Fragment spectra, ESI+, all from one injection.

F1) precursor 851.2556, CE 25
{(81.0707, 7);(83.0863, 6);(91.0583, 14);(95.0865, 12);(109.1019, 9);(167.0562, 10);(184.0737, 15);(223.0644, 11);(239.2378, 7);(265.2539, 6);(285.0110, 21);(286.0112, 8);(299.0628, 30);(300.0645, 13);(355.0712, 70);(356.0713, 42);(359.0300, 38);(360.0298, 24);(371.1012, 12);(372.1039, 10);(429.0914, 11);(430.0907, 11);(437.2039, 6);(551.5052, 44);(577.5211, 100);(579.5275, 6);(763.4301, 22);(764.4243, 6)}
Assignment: By mass alone: 109.1019 C8H13+, 95.0865 C7H11+, 83.0863 C6H11+, 81.0707 C6H9+. tR 8.1 min.

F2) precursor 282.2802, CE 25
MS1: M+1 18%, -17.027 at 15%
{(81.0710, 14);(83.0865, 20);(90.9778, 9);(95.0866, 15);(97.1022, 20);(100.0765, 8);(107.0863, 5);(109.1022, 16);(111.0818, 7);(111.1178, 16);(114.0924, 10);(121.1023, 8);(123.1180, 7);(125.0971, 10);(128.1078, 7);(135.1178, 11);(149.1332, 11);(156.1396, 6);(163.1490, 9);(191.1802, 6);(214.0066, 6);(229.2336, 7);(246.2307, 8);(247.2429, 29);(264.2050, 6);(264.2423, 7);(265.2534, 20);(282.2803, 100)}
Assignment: Composition C18H36NO+; not identified further. Likely class: Fatty Acyls. Estimated probability 1.00. tR 8.3 min.
Peaks:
m/z 81.0710 C6H9+
m/z 83.0865 C6H11+ (C12H25NO lost)
m/z 95.0866 C7H11+ (C11H25NO lost)
m/z 97.1022 C7H13+ (C11H23NO lost)
m/z 100.0765 C5H10NO+ (C13H26 lost)
m/z 107.0863 C8H11+ (C10H25NO lost)
m/z 109.1022 C8H13+ (C10H23NO lost)
m/z 111.0818 C7H11O+ (C11H25N lost)
m/z 111.1178 C8H15+ (C10H21NO lost)
m/z 114.0924 C6H12NO+ (C12H24 lost)
m/z 121.1023 C9H13+ (C9H23NO lost)
m/z 123.1180 C9H15+ (C9H21NO lost)
m/z 125.0971 C8H13O+ (C10H23N lost)
m/z 128.1078 C7H14NO+ (C11H22 lost)
m/z 135.1178 C10H15+ (C8H21NO lost)
m/z 149.1332 C11H17+ (C7H19NO lost)
m/z 156.1396 C9H18NO+ (C9H18 lost)
m/z 282.2803 C18H36NO+ precursor

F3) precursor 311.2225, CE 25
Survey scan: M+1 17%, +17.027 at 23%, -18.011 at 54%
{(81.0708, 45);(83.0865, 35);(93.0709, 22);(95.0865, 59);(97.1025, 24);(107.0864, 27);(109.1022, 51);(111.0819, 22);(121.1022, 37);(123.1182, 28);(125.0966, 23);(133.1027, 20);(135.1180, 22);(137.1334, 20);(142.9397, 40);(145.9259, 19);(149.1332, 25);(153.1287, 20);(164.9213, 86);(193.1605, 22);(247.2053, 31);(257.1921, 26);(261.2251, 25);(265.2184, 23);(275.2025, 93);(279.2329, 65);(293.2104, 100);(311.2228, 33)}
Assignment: Composition C18H31O4+; not identified further. A better scan would help confirm this. Estimated probability 0.96. tR 8.3 min.
Peaks:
m/z 81.0708 C6H9+
m/z 83.0865 C6H11+
m/z 93.0709 C7H9+
m/z 95.0865 C7H11+
m/z 97.1025 C7H13+
m/z 107.0864 C8H11+
m/z 109.1022 C8H13+
m/z 111.0819 C7H11O+
m/z 121.1022 C9H13+ (C9H18O4 lost)
m/z 123.1182 C9H15+ (C9H16O4 lost)
m/z 125.0966 C8H13O+ (C10H18O3 lost)
m/z 133.1027 C10H13+ (C8H18O4 lost)
m/z 135.1180 C10H15+ (C8H16O4 lost)
m/z 137.1334 C10H17+ (C8H14O4 lost)
m/z 149.1332 C11H17+ (C7H14O4 lost)
m/z 153.1287 C10H17O+ (C8H14O3 lost)
m/z 193.1605 C13H21O+ (C5H10O3 lost)
m/z 257.1921 C18H25O+ (3 H2O lost)
m/z 265.2184 C17H29O2+ (CH2O2 lost)
m/z 275.2025 C18H27O2+ (2 H2O lost)
m/z 311.2228 C18H31O4+ precursor

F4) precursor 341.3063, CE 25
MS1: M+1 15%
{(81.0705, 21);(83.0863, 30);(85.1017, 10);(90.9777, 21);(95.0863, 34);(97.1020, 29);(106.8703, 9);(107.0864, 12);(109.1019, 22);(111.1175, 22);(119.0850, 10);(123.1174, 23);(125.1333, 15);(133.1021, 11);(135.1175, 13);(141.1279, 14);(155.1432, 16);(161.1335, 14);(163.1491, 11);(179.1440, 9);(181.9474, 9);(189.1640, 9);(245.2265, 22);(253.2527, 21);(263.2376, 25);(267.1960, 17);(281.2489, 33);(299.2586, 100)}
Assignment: Likely formula C21H40O3 ([M+H]+, ion C21H41O3+). Estimated probability 0.83. tR 8.3 min.
Peaks:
m/z 81.0705 C6H9+
m/z 83.0863 C6H11+
m/z 85.1017 C6H13+
m/z 95.0863 C7H11+
m/z 97.1020 C7H13+
m/z 107.0864 C8H11+
m/z 109.1019 C8H13+
m/z 111.1175 C8H15+
m/z 123.1174 C9H15+
m/z 125.1333 C9H17+
m/z 133.1021 C10H13+
m/z 135.1175 C10H15+
m/z 141.1279 C9H17O+
m/z 161.1335 C12H17+ (C9H24O3 lost)
m/z 163.1491 C12H19+ (C9H22O3 lost)
m/z 179.1440 C12H19O+ (C9H22O2 lost)
m/z 281.2489 C18H33O2+ (C3H8O lost)

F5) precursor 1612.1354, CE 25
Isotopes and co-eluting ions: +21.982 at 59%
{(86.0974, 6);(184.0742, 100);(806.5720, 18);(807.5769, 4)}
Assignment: Likely the lipid PC 38:6 (C46H80NO8P, [2M+H]+). This ion alone may not settle the call. Estimated probability 0.76. tR 8.2 min.
Peaks:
m/z 86.0974 C5H12N+
m/z 184.0742 C5H15NO4P+

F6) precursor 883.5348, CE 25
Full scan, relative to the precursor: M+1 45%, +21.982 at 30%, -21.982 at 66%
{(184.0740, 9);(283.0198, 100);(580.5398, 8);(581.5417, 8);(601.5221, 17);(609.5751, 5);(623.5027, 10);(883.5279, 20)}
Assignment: Composition C45H81NaO13P+; not identified further. tR 8.2 min.

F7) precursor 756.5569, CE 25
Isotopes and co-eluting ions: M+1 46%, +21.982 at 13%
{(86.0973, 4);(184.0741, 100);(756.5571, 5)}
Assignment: Likely formula C42H78NO8P ([M+H]+, ion C42H79NO8P+). Likely class: Glycerophospholipids. Estimated probability 0.93. tR 8.2 min.
Peaks:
m/z 86.0973 C5H12N+
m/z 184.0741 C5H15NO4P+
m/z 756.5571 C42H79NO8P+ precursor

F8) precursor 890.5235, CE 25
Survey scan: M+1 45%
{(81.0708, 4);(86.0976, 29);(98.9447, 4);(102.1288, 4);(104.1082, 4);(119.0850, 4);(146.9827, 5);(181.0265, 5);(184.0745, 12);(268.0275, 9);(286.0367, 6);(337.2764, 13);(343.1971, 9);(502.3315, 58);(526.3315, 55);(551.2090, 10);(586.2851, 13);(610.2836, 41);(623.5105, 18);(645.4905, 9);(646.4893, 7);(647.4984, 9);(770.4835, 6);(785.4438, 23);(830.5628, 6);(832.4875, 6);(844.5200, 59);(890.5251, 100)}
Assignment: Mass differences fit CH2O2 to 844.5200. By mass alone: 104.1082 C5H14NO+, 102.1288 C6H16N+, 86.0976 C5H12N+, 81.0708 C6H9+. tR 8.2 min.

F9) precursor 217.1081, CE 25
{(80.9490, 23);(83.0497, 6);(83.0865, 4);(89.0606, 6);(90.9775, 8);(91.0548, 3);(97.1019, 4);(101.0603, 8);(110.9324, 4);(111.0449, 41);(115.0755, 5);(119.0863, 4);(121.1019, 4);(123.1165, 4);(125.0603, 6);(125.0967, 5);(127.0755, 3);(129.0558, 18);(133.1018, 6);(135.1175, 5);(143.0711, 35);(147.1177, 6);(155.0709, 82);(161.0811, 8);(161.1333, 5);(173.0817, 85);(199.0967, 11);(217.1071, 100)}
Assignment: By mass alone: 147.1177 C11H15+, 143.0711 C7H11O3+, 129.0558 C6H9O3+, 125.0967 C8H13O+, 111.0449 C6H7O2+, 101.0603 C5H9O2+, 89.0606 C4H9O2+, 83.0497 C5H7O+. tR 8.3 min.

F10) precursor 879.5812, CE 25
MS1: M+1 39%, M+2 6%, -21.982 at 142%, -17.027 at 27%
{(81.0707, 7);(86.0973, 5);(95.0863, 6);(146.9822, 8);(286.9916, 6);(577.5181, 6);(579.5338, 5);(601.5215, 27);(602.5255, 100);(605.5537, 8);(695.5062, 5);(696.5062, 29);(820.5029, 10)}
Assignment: Tentatively the lipid PI 36:3 (C45H81O13P, [M+NH4]+). What was isolated is the M+1 isotope of that ion. Estimated probability 0.70. tR 8.2 min.

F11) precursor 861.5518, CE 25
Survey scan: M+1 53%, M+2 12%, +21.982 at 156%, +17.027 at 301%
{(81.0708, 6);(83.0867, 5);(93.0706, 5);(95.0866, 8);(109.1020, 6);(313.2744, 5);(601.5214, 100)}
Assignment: Composition C45H82O13P+; not identified further. tR 8.3 min.

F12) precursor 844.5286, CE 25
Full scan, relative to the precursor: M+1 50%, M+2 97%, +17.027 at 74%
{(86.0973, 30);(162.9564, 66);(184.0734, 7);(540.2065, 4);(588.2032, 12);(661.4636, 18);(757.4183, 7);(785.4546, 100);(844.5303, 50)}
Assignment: Tentative composition C46H80KNO8P+. This ion alone may not settle the call. Estimated probability 0.79. tR 8.2 min.
Peaks:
m/z 86.0973 C5H12N+
m/z 162.9564 C2H5KO4P+
m/z 844.5303 C46H80KNO8P+ precursor

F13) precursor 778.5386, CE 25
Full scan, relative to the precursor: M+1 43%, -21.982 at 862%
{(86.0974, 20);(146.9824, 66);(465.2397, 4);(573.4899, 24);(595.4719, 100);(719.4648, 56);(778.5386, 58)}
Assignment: Tentative composition C42H78NNaO8P+. tR 8.2 min.

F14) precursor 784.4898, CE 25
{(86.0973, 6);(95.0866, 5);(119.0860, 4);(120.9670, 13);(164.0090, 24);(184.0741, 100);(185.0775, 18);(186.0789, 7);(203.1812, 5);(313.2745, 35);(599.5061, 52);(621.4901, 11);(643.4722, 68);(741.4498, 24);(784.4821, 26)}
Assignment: Mass differences fit C2H8NO4P to 643.4722. By mass alone: 95.0866 C7H11+, 86.0973 C5H12N+. The spectrum may be mixed. tR 8.3 min.

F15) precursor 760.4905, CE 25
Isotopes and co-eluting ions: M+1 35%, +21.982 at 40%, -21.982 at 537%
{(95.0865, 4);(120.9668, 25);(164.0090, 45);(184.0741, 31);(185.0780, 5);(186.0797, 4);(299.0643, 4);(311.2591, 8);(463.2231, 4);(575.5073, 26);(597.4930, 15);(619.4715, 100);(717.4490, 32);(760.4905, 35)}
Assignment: Composition C41H72NNaO8P+; not identified further. tR 8.3 min.

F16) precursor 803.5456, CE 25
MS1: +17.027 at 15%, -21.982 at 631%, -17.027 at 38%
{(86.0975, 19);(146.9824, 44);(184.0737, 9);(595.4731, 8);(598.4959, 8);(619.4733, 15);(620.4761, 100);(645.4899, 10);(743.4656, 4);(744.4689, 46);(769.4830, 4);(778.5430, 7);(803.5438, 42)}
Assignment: Likely the lipid PC 36:5 (C44H78NO8P, [M+Na]+). What was isolated is the M+1 isotope of that ion. Estimated probability 0.87. tR 8.2 min.

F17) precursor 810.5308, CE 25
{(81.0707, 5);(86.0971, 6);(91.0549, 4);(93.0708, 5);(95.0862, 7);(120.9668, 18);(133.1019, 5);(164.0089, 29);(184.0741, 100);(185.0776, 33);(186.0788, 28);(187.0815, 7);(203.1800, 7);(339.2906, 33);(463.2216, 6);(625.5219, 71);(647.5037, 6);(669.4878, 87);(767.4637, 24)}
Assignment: Composition C44H77NO10P+; not identified further. A better scan would help confirm this. The spectrum may be mixed. tR 8.3 min.

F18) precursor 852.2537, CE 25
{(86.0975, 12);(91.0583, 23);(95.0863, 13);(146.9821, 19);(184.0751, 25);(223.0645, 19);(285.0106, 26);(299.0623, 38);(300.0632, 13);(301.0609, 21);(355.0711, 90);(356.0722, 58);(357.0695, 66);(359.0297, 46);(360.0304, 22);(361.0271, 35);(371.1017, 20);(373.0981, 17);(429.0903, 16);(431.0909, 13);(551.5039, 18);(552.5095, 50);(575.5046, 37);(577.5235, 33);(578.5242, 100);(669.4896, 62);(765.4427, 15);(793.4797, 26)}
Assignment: By mass alone: 95.0863 C7H11+, 86.0975 C5H12N+. The spectrum may be mixed. tR 8.1 min.

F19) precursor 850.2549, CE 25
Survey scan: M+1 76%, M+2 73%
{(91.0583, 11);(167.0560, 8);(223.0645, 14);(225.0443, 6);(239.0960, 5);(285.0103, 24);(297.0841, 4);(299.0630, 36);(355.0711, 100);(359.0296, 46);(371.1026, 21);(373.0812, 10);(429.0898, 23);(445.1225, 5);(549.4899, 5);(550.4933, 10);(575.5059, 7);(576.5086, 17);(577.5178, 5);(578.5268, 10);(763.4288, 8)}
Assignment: Reads as siloxane background ion. Estimated probability 0.95. tR 8.1 min.

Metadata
Sample origin: Mus musculus
Acquired on: Thermo Q Exactive Plus Orbitrap
Material: liver
Time: 16 weeks
Treatment: high-fat diet
Genotype: wild type
Method: positive mode, reversed phase C18
This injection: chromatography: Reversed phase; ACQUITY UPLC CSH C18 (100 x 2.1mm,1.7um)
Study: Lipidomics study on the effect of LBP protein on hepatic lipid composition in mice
